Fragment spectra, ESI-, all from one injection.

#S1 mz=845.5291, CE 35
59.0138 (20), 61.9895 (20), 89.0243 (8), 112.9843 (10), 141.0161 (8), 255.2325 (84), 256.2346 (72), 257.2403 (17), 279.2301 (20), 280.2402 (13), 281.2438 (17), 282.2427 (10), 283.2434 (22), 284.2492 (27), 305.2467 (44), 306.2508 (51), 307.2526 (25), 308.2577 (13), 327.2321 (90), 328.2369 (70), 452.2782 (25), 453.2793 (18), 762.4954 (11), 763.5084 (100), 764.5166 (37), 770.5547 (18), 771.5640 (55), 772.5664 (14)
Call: Tentative composition C48H78O10P-. It comes off at 5.4 min.
Fragment ions: m/z 305.2467 C20H33O2- | m/z 283.2434 C21H31- | m/z 255.2325 C16H31O2- | m/z 89.0243 C3H5O3- | m/z 59.0138 C2H3O2-

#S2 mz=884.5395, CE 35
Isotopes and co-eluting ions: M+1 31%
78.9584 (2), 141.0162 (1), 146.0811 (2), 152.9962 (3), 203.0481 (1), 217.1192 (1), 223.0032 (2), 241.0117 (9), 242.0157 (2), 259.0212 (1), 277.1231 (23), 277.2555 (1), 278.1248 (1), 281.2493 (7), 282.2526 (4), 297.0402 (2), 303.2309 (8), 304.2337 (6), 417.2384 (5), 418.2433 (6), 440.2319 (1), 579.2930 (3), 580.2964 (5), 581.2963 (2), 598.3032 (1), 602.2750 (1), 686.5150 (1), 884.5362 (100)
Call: Probably PI 38:5, C47H81O13P, as [M-H]-. What was isolated is the M+1 isotope of that ion. It comes off at 4.2 min.

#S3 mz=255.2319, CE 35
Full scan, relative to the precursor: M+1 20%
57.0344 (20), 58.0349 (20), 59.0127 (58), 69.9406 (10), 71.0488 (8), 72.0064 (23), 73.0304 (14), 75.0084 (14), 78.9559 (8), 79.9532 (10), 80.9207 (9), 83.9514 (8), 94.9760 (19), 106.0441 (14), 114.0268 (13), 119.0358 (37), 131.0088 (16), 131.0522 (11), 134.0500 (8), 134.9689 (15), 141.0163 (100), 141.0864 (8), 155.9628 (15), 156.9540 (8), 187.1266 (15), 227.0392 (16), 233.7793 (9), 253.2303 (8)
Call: Tentative composition C16H31O2-. This scan alone may not settle the call. Much of the strong signal is not assigned to this ion. It comes off at 5.1 min.

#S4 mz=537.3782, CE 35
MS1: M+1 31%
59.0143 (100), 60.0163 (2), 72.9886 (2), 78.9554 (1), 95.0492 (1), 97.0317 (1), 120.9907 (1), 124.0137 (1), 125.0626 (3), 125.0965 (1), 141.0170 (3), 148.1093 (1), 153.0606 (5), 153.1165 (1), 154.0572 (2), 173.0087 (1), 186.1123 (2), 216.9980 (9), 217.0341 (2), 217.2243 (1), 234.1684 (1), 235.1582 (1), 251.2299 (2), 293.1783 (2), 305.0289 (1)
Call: Tentative composition C31H53O7-. It comes off at 4.7 min.
Fragment ions: m/z 59.0143 C2H3O2-
Ranked candidates for C30H52O5 [M+HCOO]-: CC(=O)OC(C)(C)C(C)CCC(C)C1CCC2C3CC(O)C4CC(O)CCC4(C)C3(O)CCC12C (0.10) | 25-acetoxy-ergosta-3beta,5alpha,6beta-triol, CC(=O)OC(C)(C)C(C)CCC(C)C1CCC2C3CC(O)C4(O)CC(O)CCC4(C)C3CCC12C (0.03) | Xeniasterol-a, CC(=O)OC1C2C3CCC(C(C)CCC(C)C(C)C)C3(C)CCC2C2(C)CCC(O)CC2(O)C1O (0.03) | none of these (0.84)

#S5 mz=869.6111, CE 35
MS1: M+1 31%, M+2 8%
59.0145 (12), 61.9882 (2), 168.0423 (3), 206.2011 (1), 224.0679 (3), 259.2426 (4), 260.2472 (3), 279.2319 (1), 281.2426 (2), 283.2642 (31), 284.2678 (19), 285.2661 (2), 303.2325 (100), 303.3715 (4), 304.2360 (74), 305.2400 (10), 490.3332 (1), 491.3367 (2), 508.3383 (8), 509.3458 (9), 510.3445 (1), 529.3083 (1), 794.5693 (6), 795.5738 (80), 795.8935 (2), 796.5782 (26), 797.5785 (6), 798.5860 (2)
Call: C48H87NO10P-; most likely C46H84NO8P as [M+CH3COO]-. No structure assigned. Likely class: Glycerophospholipids. What was isolated is the M+1 isotope of that ion. It comes off at 5.9 min.

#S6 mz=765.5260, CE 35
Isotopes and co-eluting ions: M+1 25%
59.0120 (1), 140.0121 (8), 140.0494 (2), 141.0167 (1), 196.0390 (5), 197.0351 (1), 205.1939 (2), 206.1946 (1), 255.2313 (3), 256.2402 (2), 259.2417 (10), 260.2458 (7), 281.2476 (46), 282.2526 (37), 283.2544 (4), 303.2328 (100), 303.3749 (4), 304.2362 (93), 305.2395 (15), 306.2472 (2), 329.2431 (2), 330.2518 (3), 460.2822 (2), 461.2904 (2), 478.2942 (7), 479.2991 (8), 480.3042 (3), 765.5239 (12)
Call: [M-H]- of PE 38:5, C43H76NO8P. What was isolated is the M+1 isotope of that ion. It comes off at 5.5 min.

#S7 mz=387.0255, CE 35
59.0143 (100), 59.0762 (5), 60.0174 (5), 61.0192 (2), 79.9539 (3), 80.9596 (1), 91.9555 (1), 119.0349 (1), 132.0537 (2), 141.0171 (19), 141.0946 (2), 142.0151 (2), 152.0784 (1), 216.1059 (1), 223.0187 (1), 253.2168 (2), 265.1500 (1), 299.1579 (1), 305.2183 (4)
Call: Reads as salt cluster ion (C10H15O10Na4-). It comes off at 5.0 min.

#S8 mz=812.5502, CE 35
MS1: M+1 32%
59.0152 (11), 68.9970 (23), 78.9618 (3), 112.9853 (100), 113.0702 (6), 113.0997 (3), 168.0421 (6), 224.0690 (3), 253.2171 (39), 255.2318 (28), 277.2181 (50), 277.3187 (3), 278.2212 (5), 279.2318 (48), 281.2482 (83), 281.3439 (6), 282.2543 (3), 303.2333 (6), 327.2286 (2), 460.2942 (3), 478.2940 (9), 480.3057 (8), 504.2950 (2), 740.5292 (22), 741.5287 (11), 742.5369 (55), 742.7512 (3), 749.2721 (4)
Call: Probably HexCer 34:1;O2, C40H77NO8, as [M+CF3COO]-. Another ion of the same compound would help confirm this. It comes off at 5.0 min.
Fragment ions: m/z 255.2318 C16H31O2- | m/z 112.9853 C2F3O2- | m/z 59.0152 C2H3O2-

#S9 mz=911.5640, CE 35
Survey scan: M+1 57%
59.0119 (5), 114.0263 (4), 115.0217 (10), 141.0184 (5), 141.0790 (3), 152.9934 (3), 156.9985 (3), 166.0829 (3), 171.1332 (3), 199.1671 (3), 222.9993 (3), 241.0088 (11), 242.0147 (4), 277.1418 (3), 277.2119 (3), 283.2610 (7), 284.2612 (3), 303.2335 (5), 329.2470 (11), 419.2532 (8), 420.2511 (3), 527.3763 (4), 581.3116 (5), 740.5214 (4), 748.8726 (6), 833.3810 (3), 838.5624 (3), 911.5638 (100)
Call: Composition C49H84O13P-; not identified further. It comes off at 4.9 min.

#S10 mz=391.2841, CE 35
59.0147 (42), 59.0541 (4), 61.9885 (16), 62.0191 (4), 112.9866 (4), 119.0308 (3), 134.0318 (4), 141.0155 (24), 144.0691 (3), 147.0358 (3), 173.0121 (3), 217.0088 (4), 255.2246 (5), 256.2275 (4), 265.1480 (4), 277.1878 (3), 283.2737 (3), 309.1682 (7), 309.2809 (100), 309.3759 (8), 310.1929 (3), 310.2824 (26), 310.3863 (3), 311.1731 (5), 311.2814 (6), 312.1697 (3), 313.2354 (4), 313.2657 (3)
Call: Tentative composition C24H39O4-. It comes off at 3.9 min.
Fragment ions: m/z 309.2809 C20H37O2- (C4H2O2 lost) | m/z 59.0147 C2H3O2-

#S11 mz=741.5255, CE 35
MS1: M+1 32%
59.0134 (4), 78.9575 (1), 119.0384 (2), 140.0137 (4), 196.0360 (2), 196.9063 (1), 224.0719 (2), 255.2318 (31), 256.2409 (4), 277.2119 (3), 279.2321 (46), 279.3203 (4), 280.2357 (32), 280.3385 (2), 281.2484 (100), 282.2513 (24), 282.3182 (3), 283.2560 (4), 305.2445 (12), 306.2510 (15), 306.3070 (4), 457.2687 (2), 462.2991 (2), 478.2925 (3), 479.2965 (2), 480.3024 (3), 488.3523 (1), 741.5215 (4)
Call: [M-H]- of PE 36:3, C41H76NO8P. What was isolated is the M+1 isotope of that ion. It comes off at 5.6 min.

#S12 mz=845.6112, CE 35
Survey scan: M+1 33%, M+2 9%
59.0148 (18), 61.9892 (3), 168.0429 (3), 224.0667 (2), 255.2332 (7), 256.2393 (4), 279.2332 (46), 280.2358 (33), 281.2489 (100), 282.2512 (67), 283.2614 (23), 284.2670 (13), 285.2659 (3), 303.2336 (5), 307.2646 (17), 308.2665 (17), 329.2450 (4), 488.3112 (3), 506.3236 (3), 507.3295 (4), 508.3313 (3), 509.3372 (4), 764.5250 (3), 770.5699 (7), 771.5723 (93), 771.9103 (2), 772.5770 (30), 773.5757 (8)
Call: C46H87NO10P-; most likely C44H84NO8P as [M+CH3COO]-. No structure assigned. Likely class: Glycerophospholipids. What was isolated is the M+1 isotope of that ion. It comes off at 5.7 min.

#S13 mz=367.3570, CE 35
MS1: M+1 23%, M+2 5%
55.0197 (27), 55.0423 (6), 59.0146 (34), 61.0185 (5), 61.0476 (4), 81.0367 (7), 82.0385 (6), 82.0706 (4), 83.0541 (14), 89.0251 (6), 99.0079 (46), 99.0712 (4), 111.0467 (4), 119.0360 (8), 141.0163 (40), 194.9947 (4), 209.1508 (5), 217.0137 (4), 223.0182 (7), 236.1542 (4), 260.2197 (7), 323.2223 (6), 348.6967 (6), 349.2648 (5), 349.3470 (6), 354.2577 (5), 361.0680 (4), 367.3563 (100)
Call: Mass differences fit H2O to 349.3470. By mass alone: 59.0146 C2H3O2-, 55.0197 C3H3O-. No confident formula. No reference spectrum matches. It comes off at 6.0 min.

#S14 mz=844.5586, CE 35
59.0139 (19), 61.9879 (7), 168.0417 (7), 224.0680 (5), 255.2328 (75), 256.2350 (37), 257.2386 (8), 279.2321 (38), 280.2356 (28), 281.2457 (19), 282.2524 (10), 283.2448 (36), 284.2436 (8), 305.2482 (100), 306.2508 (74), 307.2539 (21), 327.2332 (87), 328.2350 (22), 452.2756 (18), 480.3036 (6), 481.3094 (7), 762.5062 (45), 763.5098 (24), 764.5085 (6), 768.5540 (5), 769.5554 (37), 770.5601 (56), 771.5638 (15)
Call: Mass differences fit C2H2O3 to 770.5601. By mass alone: 59.0139 C2H3O2-. No confident formula. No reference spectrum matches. It comes off at 5.4 min.

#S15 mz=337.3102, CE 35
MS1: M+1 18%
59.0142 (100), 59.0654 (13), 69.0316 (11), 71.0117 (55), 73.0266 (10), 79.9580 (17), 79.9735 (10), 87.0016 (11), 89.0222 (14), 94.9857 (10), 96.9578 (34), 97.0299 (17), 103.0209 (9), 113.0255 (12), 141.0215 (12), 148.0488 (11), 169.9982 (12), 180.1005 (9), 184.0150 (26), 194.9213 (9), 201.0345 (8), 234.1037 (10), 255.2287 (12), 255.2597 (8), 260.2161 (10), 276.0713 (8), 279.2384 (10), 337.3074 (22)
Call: Tentative composition C22H41O2-. Much of the strong signal is not assigned to this ion. It comes off at 4.6 min.

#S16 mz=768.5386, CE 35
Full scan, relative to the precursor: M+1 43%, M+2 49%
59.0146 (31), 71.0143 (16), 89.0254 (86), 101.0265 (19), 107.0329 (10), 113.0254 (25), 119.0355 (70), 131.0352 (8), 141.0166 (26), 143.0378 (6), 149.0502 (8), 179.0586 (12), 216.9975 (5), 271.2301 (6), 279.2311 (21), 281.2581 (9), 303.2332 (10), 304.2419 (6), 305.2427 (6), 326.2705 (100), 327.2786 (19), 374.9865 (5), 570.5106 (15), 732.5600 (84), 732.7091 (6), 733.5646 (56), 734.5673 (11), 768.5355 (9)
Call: Probably HexCer 34:0;O4, C40H79NO10, as [M+Cl]-. Another ion of the same compound would help confirm this. It comes off at 4.5 min.
Fragment ions: m/z 768.5355 C40H79ClNO10- precursor | m/z 732.5600 C40H78NO10- (HCl lost) | m/z 570.5106 C34H68NO5- | m/z 326.2705 C19H36NO3- | m/z 304.2419 C17H35ClNO- | m/z 303.2332 C20H31O2- | m/z 279.2311 C18H31O2- | m/z 216.9975 C7H5O8- | m/z 131.0352 C5H7O4- | m/z 119.0355 C4H7O4- | m/z 113.0254 C5H5O3- | m/z 89.0254 C3H5O3- | m/z 71.0143 C3H3O2- | m/z 59.0146 C2H3O2-

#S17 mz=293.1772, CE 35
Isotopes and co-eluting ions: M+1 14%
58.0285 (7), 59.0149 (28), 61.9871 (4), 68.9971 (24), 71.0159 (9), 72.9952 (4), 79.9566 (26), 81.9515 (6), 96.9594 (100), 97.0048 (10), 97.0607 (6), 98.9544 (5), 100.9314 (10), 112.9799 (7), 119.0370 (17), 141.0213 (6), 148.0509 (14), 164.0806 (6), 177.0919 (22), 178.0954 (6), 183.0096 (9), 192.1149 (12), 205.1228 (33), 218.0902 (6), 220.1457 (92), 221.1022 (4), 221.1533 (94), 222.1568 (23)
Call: Tentative composition C17H25O4-. This scan alone may not settle the call. It comes off at 4.8 min.
Fragment ions: m/z 221.1533 C14H21O2- (C3H4O2 lost) | m/z 205.1228 C13H17O2- (C4H8O2 lost) | m/z 177.0919 C11H13O2- | m/z 68.9971 C3HO2- | m/z 59.0149 C2H3O2-

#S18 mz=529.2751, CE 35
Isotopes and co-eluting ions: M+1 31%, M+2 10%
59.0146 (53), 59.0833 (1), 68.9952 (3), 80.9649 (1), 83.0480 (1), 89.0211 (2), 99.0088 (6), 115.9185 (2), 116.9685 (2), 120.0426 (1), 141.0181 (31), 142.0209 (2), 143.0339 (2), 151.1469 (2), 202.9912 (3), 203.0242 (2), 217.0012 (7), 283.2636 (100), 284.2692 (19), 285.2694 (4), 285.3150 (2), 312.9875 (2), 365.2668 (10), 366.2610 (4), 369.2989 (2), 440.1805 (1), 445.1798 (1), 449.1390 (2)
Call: By mass alone: 99.0088 C4H3O3-, 59.0146 C2H3O2-. No confident formula. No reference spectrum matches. It comes off at 3.7 min.

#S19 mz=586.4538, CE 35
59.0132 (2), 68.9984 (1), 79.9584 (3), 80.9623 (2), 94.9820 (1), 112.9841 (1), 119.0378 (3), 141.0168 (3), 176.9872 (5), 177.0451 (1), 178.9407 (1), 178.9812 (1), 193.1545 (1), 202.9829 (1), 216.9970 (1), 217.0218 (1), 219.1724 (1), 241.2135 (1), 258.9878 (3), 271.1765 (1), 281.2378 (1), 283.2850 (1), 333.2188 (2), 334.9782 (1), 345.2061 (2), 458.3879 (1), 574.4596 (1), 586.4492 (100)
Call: By mass alone: 59.0132 C2H3O2-. No confident formula. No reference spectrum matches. It comes off at 3.6 min.

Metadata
MS platform: Agilent 6530 QTOF
Method: lipidomics, negative mode, reversed phase C18, Agilent 6530 QTOF
Run type: pooled QC
Sample: material: Blood (serum); chromatography: Reversed phase; Agilent ZORBAX Eclipse Plus C18 (50 x 2.1mm,1.8um); sample source: Serum
Title: A multi-omic census reveals obesity-associated microRNA miR-let-7 as novel instigator of adipose mitochondrial dysfunction and of intergenerational metabolic decline.
